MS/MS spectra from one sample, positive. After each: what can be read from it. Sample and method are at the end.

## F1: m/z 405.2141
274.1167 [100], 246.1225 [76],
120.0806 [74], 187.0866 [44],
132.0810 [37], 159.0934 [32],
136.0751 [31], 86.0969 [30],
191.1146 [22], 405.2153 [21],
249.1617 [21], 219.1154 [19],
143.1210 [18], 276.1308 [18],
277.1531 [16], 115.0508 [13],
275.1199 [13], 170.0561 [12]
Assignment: Ion formula C20H29N4O5+; adduct and structure open. It comes off at 152 s.

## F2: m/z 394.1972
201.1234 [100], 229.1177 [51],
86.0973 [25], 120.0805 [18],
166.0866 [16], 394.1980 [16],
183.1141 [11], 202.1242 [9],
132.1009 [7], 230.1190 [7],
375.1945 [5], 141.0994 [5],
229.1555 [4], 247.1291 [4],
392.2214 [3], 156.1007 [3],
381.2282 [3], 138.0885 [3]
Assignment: Ion C19H28N3O6+, likely [M+H]+ of C19H27N3O6; structure open. This scan alone may not settle the call. (p = 0.84). It comes off at 154 s.
Candidates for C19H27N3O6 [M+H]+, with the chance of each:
  Asp-Leu-Phe, CC(C)CC(NC(=O)C(N)CC(=O)O)C(=O)NC(Cc1ccccc1)C(=O)O: 12%
  Asp-Ile-Phe, CCC(C)C(NC(=O)C(N)CC(=O)O)C(=O)NC(Cc1ccccc1)C(=O)O: 11%
  Leu-Asp-Phe, CC(C)CC(N)C(=O)NC(CC(=O)O)C(=O)NC(Cc1ccccc1)C(=O)O: 7%
  Glu-Val-Phe, CC(C)C(NC(=O)C(N)CCC(=O)O)C(=O)NC(Cc1ccccc1)C(=O)O: 7%
  other: 63%
Fragment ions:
  394.1980 C19H28N3O6+ precursor
  229.1177 C10H17N2O4+
  201.1234 C9H17N2O3+
  166.0866 C9H12NO2+
  132.1009 C6H14NO2+
  120.0805 C8H10N+
  86.0973 C5H12N+

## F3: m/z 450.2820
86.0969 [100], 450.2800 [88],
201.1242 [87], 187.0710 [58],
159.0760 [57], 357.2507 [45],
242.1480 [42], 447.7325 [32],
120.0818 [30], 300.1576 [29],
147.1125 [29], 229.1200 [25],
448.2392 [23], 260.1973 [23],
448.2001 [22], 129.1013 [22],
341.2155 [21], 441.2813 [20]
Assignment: By mass alone: 159.0760 C6H11N2O3+, 147.1125 C6H15N2O2+, 86.0969 C5H12N+. Often a marker: 86.0969 (leucine or isoleucine immonium); isomers are possible. It comes off at 155 s.

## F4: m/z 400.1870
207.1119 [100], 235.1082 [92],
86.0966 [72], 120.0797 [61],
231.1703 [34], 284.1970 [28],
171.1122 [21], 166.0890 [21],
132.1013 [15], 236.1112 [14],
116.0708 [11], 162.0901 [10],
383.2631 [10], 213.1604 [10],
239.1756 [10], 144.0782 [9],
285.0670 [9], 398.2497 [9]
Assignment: Ion C21H26N3O5+, likely [M+H]+ of C21H25N3O5; structure open. (p = 0.80). It comes off at 158 s.
Candidates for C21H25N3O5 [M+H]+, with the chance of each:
  Ser-Phe-Phe, NC(CO)C(=O)NC(Cc1ccccc1)C(=O)NC(Cc1ccccc1)C(=O)O: 43%
  Ala-Tyr-Phe, CC(N)C(=O)NC(Cc1ccc(O)cc1)C(=O)NC(Cc1ccccc1)C(=O)O: 7%
  Phe-Ser-Phe, NC(Cc1ccccc1)C(=O)NC(CO)C(=O)NC(Cc1ccccc1)C(=O)O: 5%
  other: 45%
Fragment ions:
  235.1082 C12H15N2O3+
  213.1604 C11H21N2O2+
  207.1119 C11H15N2O2+
  171.1122 C8H15N2O2+
  132.1013 C6H14NO2+
  116.0708 C5H10NO2+
  86.0966 C5H12N+

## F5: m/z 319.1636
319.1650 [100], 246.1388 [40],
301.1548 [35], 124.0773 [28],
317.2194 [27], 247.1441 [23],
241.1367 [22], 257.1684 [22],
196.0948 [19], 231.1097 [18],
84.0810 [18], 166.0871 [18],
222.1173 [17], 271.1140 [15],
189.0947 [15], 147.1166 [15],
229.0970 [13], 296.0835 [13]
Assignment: By mass alone: 147.1166 C11H15+, 84.0810 C5H10N+. Often a marker: 84.0810 (lysine or pipecolate immonium); isomers are possible. It comes off at 158 s.

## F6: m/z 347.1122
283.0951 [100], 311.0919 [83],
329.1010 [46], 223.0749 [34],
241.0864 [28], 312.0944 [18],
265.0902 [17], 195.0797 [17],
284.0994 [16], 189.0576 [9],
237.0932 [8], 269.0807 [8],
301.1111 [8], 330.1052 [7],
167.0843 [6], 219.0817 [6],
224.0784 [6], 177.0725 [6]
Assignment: Ion C18H19O7+, likely [M+H]+ of C18H18O7; structure open. (p = 0.98). It comes off at 161 s.
Fragment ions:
  329.1010 C18H17O6+ loss of H2O
  311.0919 C18H15O5+ loss of 2 H2O
  269.0807 C16H13O4+ loss of C2H6O3
  241.0864 C15H13O3+
  223.0749 C15H11O2+
  195.0797 C14H11O+

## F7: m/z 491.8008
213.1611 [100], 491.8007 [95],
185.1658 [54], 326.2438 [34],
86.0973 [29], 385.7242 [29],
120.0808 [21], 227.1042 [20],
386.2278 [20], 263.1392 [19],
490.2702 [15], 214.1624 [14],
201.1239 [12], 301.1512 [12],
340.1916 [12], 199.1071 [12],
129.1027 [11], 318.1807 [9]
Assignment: By mass alone: 129.1027 C6H13N2O+, 120.0808 C8H10N+. Often a marker: 120.0808 (phenylalanine immonium); isomers are possible. It comes off at 163 s.

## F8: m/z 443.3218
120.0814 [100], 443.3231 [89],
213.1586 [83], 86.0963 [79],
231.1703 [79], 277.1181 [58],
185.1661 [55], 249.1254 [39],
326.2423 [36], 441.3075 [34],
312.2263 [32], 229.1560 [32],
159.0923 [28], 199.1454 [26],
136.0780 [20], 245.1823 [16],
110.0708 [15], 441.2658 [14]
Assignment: Ion C22H43N4O5+, likely [M+H]+ of C22H42N4O5; structure open. It comes off at 164 s.

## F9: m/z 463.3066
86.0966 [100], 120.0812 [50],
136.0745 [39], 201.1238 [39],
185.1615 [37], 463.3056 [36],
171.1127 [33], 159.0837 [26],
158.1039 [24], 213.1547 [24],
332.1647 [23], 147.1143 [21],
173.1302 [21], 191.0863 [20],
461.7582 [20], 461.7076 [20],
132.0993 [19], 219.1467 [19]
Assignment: By mass alone: 171.1127 C8H15N2O2+, 120.0812 C8H10N+, 86.0966 C5H12N+. Often a marker: 120.0812 (phenylalanine immonium), 86.0966 (leucine or isoleucine immonium); isomers are possible. It comes off at 164 s.

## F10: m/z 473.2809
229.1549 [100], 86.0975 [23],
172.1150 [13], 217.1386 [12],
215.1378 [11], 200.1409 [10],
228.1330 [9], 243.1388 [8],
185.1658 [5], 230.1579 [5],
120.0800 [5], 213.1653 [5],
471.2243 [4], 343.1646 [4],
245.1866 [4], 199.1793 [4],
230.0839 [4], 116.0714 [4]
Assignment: Ion C22H41N4O5S+, likely [M+H]+ of C22H40N4O5S; structure open. (p = 0.82). It comes off at 165 s.
Fragment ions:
  243.1388 C16H19O2+
  229.1549 C11H21N2O3+
  172.1150 C9H18NS+
  120.0800 C8H10N+

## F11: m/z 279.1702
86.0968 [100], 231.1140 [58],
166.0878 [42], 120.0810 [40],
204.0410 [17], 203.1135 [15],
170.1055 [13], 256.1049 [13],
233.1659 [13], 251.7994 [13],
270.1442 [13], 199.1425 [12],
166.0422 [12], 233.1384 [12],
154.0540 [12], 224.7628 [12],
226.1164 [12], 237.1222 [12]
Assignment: [M+H]+ of C15H22N2O3; a weak lead is H-Ile-Phe, CCC(C)C(N)C(=O)NC(Cc1ccccc1)C(=O)O or something close to it. It comes off at 165 s.

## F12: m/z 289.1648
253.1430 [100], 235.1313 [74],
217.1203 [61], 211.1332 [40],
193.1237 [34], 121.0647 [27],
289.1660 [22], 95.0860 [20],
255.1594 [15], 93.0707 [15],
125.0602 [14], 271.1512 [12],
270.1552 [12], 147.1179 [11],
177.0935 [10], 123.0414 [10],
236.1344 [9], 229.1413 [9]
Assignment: Best ion formula, uncertain: C14H25O6+. It comes off at 168 s.

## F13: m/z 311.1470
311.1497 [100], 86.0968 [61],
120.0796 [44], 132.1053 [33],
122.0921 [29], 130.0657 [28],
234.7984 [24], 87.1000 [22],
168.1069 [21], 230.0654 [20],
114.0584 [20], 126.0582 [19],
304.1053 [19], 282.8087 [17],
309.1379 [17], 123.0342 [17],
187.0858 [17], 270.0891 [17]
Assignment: By mass alone: 130.0657 C9H8N+, 86.0968 C5H12N+. Often a marker: 130.0657 (indole methylene), 86.0968 (leucine or isoleucine immonium); isomers are possible. It comes off at 169 s.

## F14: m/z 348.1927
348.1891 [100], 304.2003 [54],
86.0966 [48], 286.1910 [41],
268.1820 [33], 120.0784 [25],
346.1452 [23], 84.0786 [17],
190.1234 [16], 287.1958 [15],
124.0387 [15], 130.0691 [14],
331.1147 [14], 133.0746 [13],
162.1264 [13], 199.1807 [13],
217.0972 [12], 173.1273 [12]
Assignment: By mass alone: 86.0966 C5H12N+. Often a marker: 86.0966 (leucine or isoleucine immonium); isomers are possible. It comes off at 170 s.

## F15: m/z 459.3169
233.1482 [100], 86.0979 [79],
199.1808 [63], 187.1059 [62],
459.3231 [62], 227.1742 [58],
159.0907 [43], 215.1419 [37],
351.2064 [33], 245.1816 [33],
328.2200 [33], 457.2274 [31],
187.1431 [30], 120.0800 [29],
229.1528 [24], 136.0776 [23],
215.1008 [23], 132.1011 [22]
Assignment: By mass alone: 120.0800 C8H10N+. Often a marker: 120.0800 (phenylalanine immonium); isomers are possible. It comes off at 171 s.

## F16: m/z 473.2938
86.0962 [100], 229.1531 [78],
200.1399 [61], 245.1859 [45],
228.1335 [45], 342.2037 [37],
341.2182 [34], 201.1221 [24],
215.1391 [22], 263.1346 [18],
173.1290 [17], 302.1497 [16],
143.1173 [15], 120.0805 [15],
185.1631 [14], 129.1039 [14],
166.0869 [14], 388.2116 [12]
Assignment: By mass alone: 120.0805 C8H10N+, 86.0962 C5H12N+. Often a marker: 86.0962 (leucine or isoleucine immonium); isomers are possible. It comes off at 171 s.

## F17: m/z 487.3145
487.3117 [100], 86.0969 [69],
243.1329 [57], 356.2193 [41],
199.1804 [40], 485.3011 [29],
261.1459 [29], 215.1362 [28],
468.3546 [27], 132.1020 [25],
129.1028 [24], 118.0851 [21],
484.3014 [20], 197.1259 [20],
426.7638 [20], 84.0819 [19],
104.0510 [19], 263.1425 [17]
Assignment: By mass alone: 132.1020 C6H14NO2+, 129.1028 C6H13N2O+, 86.0969 C5H12N+. Often a marker: 86.0969 (leucine or isoleucine immonium); isomers are possible. It comes off at 172 s.

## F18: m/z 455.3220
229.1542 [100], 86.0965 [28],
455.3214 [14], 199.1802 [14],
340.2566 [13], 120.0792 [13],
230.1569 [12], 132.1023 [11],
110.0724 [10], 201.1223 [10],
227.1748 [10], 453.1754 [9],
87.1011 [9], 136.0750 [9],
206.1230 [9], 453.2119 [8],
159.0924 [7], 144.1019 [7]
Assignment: Best ion formula, uncertain: C23H43N4O5+. (p = 0.81). It comes off at 174 s.
Candidates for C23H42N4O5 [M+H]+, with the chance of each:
  Ile-Ile-Ile-Pro, CCC(C)C(N)C(=O)NC(C(=O)NC(C(=O)N1CCCC1C(=O)O)C(C)CC)C(C)CC: 14%
  CC(C)CC(N)C(=O)NC(CC(C)C)C(=O)N1CCCC1C(=O)NC(CC(C)C)C(=O)O: 6%
  other: 80%
Fragment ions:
  455.3214 C23H43N4O5+ precursor
  229.1542 C11H21N2O3+
  227.1748 C12H23N2O2+
  201.1223 C9H17N2O3+
  199.1802 C11H23N2O+
  159.0924 C10H11N2+
  144.1019 C7H14NO2+
  136.0750 C8H10NO+
  132.1023 C6H14NO2+
  86.0965 C5H12N+

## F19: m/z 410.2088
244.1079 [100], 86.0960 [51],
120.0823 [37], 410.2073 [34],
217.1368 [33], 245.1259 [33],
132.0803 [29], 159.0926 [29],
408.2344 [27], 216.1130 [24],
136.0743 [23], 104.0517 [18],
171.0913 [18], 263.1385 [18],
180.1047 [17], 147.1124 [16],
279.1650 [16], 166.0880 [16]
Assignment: By mass alone: 171.0913 C11H11N2+, 147.1124 C6H15N2O2+, 132.0803 C9H10N+, 86.0960 C5H12N+. Often a marker: 86.0960 (leucine or isoleucine immonium); isomers are possible. It comes off at 174 s.

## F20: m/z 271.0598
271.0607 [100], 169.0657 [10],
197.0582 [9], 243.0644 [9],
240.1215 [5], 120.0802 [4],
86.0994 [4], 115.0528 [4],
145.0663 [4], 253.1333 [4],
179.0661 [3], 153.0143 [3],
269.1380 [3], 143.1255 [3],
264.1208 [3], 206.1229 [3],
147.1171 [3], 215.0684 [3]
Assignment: Neutral losses: CO to 243.0644. By mass alone: 120.0802 C8H10N+. Often a marker: 120.0802 (phenylalanine immonium); isomers are possible. It comes off at 175 s.

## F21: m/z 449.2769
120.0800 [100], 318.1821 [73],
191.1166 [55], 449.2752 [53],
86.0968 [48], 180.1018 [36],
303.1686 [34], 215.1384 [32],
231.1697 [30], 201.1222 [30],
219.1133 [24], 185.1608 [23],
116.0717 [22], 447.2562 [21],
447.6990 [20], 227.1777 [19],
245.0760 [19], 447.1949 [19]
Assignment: By mass alone: 120.0800 C8H10N+, 86.0968 C5H12N+. Often a marker: 120.0800 (phenylalanine immonium), 86.0968 (leucine or isoleucine immonium); isomers are possible. It comes off at 175 s.

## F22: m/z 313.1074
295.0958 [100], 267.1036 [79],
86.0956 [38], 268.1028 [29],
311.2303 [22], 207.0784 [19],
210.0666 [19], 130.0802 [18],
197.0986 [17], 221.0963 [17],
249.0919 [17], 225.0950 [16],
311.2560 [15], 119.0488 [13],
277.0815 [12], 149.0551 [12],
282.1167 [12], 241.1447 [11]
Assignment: Neutral losses: H2O to 295.0958, CH2O2 + H2O to 249.0919. It comes off at 178 s.

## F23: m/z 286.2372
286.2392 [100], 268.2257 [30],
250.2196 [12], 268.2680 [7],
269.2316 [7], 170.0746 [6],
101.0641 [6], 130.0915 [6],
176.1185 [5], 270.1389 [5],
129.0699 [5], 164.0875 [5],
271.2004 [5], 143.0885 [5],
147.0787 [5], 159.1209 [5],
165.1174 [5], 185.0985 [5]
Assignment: Neutral losses: H2O to 268.2257. It comes off at 180 s.

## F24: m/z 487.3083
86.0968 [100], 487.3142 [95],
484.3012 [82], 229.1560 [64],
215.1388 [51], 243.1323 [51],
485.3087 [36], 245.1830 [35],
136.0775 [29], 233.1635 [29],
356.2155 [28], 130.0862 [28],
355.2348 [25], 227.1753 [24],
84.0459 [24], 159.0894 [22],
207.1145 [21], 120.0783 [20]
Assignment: By mass alone: 130.0862 C6H12NO2+, 86.0968 C5H12N+. Often a marker: 86.0968 (leucine or isoleucine immonium); isomers are possible. It comes off at 181 s.

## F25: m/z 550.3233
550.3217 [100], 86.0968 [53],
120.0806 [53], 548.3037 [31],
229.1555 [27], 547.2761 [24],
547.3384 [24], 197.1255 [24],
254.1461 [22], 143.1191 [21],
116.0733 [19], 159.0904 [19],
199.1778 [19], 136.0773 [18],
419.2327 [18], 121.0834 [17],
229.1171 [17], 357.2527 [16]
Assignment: By mass alone: 120.0806 C8H10N+, 86.0968 C5H12N+. Often a marker: 120.0806 (phenylalanine immonium), 86.0968 (leucine or isoleucine immonium); isomers are possible. It comes off at 182 s.

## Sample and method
Organism or sample type: Mus musculus
Acquired on: Bruker impact HD (Q-TOF)
Study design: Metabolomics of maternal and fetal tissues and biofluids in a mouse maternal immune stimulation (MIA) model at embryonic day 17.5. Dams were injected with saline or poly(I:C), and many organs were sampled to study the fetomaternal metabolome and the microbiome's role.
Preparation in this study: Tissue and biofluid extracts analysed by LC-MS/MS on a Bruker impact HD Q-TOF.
Time: embryonic day 17.5
Treatment: saline (vehicle control)
Data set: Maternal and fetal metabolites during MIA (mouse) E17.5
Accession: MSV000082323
